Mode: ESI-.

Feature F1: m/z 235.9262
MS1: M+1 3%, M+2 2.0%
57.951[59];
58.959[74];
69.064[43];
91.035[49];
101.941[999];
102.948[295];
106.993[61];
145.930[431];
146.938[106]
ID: Reads as inorganic or metal-containing ion. RT 13.0 min. Collision energy 35.

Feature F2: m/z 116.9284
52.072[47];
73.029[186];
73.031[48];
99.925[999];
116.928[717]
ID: Reads as inorganic or metal-containing ion. This scan alone may not settle the call. RT 13.0 min. Collision energy 35.

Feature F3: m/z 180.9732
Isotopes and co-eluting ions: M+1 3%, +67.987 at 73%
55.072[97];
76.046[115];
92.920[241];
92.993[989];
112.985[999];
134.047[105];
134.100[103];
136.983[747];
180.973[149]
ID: Reads as inorganic or metal-containing ion. RT 13.0 min. Collision energy 35.

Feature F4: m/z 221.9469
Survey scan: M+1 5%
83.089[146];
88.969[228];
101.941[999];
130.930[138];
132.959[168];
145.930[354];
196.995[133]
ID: Reads as inorganic or metal-containing ion. RT 13.0 min. Collision energy 35.

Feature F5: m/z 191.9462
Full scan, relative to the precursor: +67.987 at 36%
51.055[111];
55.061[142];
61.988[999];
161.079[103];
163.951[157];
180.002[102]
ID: Reads as inorganic or metal-containing ion. This scan alone may not settle the call. RT 13.0 min. Collision energy 35.

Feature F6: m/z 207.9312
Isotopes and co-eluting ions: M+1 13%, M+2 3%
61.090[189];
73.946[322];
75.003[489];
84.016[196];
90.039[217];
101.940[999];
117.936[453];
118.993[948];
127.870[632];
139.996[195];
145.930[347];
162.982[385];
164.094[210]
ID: Reads as inorganic or metal-containing ion. RT 13.0 min. Collision energy 35.

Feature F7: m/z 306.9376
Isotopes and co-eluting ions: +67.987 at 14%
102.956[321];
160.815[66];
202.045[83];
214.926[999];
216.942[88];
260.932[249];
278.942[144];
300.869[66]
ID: Reads as inorganic or metal-containing ion. RT 13.0 min. Collision energy 35.

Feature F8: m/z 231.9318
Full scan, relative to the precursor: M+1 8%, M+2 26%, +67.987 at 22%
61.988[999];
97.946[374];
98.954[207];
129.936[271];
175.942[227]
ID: Reads as inorganic or metal-containing ion. RT 13.1 min. Collision energy 35.

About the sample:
Organism: Vibrio cholerae
Instrument: Thermo Fusion Orbitrap
Method: rp neg
Material: bacterial cells
Strain: N16961 background
Sample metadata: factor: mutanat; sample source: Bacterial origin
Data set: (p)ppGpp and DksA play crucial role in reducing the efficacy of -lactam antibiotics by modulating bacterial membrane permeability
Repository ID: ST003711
